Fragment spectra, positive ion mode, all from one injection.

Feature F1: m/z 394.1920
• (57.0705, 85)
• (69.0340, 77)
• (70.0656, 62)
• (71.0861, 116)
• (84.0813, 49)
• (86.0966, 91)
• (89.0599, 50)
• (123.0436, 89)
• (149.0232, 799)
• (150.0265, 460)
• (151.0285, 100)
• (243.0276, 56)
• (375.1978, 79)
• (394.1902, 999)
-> Fragments with one fitting formula: 89.0599 C4H9O2+, 86.0966 C5H12N+, 84.0813 C5H10N+, 71.0861 C5H11+, 70.0656 C4H8N+, 69.0340 C4H5O+. Retention 28.5 min.

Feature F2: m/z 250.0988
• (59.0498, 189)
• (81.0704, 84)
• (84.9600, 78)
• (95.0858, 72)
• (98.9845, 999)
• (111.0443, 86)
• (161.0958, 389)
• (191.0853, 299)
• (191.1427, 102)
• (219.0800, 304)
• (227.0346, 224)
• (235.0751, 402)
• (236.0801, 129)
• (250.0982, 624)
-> Fragments with one fitting formula: 161.0958 C11H13O+, 95.0858 C7H11+, 81.0704 C6H9+. Retention 28.7 min.

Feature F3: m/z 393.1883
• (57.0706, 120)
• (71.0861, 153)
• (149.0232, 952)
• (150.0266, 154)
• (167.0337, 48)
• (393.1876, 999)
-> Likely formula C19H30O7 ([M+Na]+, ion C19H30NaO7+). Another ion of the same compound would help confirm this. Retention 28.5 min.
Fragment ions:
393.1876: C19H30NaO7+ precursor
167.0337: C8H7O4+
149.0232: C8H5O3+
71.0861: C5H11+
57.0706: C4H9+

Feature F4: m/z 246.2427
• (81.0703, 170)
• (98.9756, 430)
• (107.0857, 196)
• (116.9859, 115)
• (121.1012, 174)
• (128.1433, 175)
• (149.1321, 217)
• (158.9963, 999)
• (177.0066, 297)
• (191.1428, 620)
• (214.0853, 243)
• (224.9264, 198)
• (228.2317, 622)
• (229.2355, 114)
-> Likely formula C14H31NO2 ([M+H]+, ion C14H32NO2+). Much of the strong signal is not assigned to this ion. Retention 28.7 min.

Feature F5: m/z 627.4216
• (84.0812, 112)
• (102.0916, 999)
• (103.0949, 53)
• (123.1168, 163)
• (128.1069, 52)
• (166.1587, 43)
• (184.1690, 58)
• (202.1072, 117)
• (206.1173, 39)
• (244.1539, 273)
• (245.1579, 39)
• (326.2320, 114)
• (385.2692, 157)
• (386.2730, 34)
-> Fragments with one fitting formula: 128.1069 C7H14NO+, 123.1168 C9H15+, 102.0916 C5H12NO+, 84.0812 C5H10N+. Ranked ion formulas (unconfirmed): C33H59N2O9+ (score 0.36, explains 80%). Retention 28.7 min.

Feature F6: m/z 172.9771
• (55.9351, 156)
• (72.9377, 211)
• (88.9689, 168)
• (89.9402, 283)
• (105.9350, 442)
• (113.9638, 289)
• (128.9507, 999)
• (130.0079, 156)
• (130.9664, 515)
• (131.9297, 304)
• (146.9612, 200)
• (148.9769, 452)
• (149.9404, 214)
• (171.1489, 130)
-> Likely inorganic or metal-containing ion. Retention 28.6 min.

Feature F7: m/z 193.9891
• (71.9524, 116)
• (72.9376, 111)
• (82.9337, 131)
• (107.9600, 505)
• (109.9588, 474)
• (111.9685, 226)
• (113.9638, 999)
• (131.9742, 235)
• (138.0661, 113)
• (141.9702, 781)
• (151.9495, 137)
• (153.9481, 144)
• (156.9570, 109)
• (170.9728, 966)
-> Likely inorganic or metal-containing ion. Retention 28.7 min.

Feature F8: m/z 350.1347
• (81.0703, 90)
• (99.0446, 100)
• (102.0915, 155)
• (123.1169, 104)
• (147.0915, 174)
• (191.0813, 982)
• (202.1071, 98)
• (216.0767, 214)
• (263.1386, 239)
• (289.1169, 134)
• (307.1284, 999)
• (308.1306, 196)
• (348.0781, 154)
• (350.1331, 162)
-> Likely formula C16H19N3O6 ([M+H]+, ion C16H20N3O6+). Retention 28.5 min.
Fragment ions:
350.1331: C16H20N3O6+ precursor
307.1284: C15H19N2O5+
263.1386: C14H19N2O3+
216.0767: C11H10N3O2+
202.1071: C9H16NO4+
191.0813: C10H11N2O2+
147.0915: C9H11N2+
123.1169: C9H15+
102.0915: C5H12NO+
99.0446: C5H7O2+
81.0703: C6H9+

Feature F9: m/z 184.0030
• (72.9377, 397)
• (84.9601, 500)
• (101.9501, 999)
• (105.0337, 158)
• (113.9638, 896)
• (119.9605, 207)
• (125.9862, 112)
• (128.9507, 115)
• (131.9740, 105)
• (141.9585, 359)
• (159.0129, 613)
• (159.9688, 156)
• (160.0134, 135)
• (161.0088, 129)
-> Likely inorganic or metal-containing ion. Retention 28.6 min.

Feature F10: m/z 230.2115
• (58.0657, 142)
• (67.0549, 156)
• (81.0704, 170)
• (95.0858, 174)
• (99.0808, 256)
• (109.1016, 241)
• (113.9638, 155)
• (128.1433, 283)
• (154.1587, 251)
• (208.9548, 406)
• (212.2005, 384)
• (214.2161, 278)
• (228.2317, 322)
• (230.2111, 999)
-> The ion is C13H28NO2+. Retention 28.5 min.
Fragment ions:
230.2111: C13H28NO2+ precursor
212.2005: C13H26NO+
154.1587: C10H20N+
109.1016: C8H13+
99.0808: C6H11O+
95.0858: C7H11+
81.0704: C6H9+
67.0549: C5H7+

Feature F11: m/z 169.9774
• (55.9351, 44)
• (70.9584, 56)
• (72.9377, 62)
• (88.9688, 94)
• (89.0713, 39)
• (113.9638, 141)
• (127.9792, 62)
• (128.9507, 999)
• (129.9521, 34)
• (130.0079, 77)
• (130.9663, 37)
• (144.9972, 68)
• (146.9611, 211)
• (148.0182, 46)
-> Likely inorganic or metal-containing ion. Retention 28.7 min.

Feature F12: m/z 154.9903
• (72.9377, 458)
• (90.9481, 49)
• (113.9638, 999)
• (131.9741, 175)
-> Likely inorganic or metal-containing ion. Retention 28.5 min.

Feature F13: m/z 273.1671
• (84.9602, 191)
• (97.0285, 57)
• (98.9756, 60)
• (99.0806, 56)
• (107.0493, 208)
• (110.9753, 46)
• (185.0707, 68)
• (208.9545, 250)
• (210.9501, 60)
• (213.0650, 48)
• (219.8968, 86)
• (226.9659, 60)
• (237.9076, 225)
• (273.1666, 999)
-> No annotation. Retention 28.5 min.

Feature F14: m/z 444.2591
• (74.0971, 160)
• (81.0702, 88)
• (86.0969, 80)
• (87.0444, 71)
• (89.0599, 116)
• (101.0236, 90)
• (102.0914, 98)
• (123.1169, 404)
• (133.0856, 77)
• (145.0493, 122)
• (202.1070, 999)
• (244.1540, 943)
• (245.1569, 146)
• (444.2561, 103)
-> Best ion formula, uncertain: C22H38NO8+. Retention 28.6 min.
Fragment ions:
444.2561: C22H38NO8+ precursor
244.1540: C12H22NO4+
202.1070: C9H16NO4+
145.0493: C6H9O4+
133.0856: C6H13O3+
123.1169: C9H15+
102.0914: C5H12NO+
101.0236: C4H5O3+
89.0599: C4H9O2+
87.0444: C4H7O2+
86.0969: C5H12N+
81.0702: C6H9+
74.0971: C4H12N+

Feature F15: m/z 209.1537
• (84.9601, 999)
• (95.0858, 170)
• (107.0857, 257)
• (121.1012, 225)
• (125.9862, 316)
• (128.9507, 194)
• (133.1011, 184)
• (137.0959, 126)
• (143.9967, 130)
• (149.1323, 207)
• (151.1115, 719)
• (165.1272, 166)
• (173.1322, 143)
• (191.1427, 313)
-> Likely formula C13H20O2 ([M+H]+, ion C13H21O2+). Retention 28.7 min.
Possible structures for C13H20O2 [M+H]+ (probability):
CC(=O)C=CC12OC1(C)CCCC2(C)C: 0.08
3,3,5-trimethyl-4-[(E)-3-oxobut-1-enyl]cyclohexan-1-one, CC(=O)C=CC1C(C)CC(=O)CC1(C)C: 0.06
something else: 0.86
Fragment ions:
191.1427: C13H19O+
173.1322: C13H17+
165.1272: C11H17O+
151.1115: C10H15O+
149.1323: C11H17+
137.0959: C9H13O+
133.1011: C10H13+
121.1012: C9H13+
107.0857: C8H11+
95.0858: C7H11+

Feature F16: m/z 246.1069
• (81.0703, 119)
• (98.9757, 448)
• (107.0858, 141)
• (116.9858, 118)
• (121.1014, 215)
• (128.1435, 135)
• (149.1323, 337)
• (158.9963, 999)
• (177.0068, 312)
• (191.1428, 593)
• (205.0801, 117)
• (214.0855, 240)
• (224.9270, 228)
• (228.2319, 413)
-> Fragments with one fitting formula: 107.0858 C8H11+, 81.0703 C6H9+. Retention 28.5 min.

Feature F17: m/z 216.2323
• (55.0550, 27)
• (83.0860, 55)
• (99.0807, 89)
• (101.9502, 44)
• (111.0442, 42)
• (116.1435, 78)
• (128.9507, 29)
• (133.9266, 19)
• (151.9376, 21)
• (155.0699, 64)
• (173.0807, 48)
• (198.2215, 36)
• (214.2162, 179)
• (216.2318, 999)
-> Likely formula C13H29NO ([M+H]+, ion C13H30NO+). Retention 28.5 min.

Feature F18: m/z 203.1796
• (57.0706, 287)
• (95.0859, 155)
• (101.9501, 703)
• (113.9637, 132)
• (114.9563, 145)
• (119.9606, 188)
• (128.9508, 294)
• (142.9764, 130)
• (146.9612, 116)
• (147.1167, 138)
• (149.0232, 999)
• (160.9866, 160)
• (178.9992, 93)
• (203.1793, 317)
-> Best ion formula, uncertain: C15H23+. Much of the strong signal is not assigned to this ion. Retention 28.7 min.

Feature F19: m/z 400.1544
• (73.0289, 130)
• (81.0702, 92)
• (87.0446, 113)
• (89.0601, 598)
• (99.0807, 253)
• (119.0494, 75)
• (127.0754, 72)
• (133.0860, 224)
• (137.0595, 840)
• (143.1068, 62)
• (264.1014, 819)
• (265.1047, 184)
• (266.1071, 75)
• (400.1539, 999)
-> Fragments with one fitting formula: 143.1068 C8H15O2+, 133.0860 C6H13O3+, 127.0754 C7H11O2+, 99.0807 C6H11O+, 89.0601 C4H9O2+, 87.0446 C4H7O2+, 81.0702 C6H9+, 73.0289 C3H5O2+. Often a marker: 133.0860 (polyethylene glycol unit), 89.0601 (polyethylene glycol unit); isomers are possible. Retention 28.7 min.

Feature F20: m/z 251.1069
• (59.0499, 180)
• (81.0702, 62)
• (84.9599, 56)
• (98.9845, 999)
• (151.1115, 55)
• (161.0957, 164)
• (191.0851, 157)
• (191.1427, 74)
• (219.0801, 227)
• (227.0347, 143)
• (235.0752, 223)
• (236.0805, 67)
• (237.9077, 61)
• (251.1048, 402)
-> Best ion formula, uncertain: C17H15O2+. This spectrum alone may not be enough to confirm it. Retention 28.6 min.

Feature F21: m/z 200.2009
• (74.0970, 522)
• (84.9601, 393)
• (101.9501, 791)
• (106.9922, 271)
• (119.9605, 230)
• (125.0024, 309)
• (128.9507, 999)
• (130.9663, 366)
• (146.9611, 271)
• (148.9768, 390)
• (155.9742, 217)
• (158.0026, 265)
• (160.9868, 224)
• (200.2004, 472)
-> Likely formula C12H25NO ([M+H]+, ion C12H26NO+). Much of the strong signal is not assigned to this ion. Retention 28.6 min.

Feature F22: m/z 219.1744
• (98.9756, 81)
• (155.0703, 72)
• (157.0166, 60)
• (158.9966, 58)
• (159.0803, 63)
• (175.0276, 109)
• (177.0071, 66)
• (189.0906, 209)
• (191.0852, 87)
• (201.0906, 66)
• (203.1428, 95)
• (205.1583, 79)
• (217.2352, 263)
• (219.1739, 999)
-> No confident match or formula. Retention 28.6 min.

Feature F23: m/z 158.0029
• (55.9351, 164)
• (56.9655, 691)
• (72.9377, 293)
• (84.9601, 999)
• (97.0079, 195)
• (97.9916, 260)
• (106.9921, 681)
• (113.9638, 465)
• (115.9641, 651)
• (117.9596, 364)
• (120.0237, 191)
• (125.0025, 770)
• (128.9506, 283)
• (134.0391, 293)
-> Likely inorganic or metal-containing ion. Retention 28.7 min.

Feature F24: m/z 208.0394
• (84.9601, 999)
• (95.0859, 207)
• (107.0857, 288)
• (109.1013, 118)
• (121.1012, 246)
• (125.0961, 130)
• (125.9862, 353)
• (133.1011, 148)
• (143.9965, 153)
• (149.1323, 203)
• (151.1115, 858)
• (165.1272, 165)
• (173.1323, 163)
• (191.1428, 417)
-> Reads as calcium adduct ion (CaC7H10N3O2+). This scan alone may not settle the call. Retention 28.5 min.

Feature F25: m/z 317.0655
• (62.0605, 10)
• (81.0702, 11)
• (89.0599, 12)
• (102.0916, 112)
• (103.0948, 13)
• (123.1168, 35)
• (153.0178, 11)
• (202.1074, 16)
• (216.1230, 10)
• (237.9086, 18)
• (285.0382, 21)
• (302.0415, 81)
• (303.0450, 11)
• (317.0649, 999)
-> The ion is C16H13O7+. Retention 28.7 min.

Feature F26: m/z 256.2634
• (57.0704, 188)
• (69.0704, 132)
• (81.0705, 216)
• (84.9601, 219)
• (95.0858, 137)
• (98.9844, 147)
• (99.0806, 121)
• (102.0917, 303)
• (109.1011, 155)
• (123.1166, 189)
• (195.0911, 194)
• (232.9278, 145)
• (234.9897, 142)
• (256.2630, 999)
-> Likely formula C16H33NO ([M+H]+, ion C16H34NO+). Retention 28.6 min.
Fragment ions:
256.2630: C16H34NO+ precursor
123.1166: C9H15+
109.1011: C8H13+
102.0917: C5H12NO+
99.0806: C6H11O+
95.0858: C7H11+
81.0705: C6H9+
69.0704: C5H9+
57.0704: C4H9+

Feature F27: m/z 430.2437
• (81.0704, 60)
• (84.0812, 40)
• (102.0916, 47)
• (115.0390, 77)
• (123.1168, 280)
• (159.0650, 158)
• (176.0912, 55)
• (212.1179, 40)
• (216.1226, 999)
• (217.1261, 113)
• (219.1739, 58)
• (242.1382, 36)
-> Likely COC(=O)CCC(=O)OCCN1C(C)(C)CC(OC(=O)CCC(=O)OC)CC1(C)C (C21H35NO8, [M+H]+). Likely class: Carboxylic acids and derivatives. Retention 28.4 min.
Possible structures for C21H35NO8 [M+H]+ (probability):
COC(=O)CCC(=O)OCCN1C(C)(C)CC(OC(=O)CCC(=O)OC)CC1(C)C: 0.77
something else: 0.23
Fragment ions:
219.1739: C15H23O+
216.1226: C10H18NO4+
176.0912: C7H14NO4+
159.0650: C7H11O4+ (piece *CCOC(=O)CCC(=O)OC)
123.1168: C9H15+
115.0390: C5H7O3+ (piece *C(=O)CCC(=O)OC)
102.0916: C5H12NO+
81.0704: C6H9+

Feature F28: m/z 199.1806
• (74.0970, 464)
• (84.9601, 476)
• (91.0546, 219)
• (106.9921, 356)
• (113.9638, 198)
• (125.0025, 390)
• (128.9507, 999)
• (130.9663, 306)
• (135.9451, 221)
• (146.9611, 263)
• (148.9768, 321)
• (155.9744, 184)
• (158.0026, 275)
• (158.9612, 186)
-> Best ion formula, uncertain: C11H23N2O+. This spectrum alone may not be enough to confirm it. Much of the strong signal is not assigned to this ion. Retention 28.6 min.

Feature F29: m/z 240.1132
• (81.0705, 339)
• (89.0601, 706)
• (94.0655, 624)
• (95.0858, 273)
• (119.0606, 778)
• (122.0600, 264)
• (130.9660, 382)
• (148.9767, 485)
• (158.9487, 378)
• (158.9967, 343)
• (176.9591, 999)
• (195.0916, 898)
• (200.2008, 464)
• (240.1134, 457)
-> Likely formula C14H13N3O ([M+H]+, ion C14H14N3O+). Retention 28.5 min.

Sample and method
Sample origin: Nelumbo nucifera
Instrument: Q Exactive
Study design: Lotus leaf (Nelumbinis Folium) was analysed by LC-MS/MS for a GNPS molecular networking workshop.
Method: Q Exactive
Material: leaf
Data set: Workshop molecular network
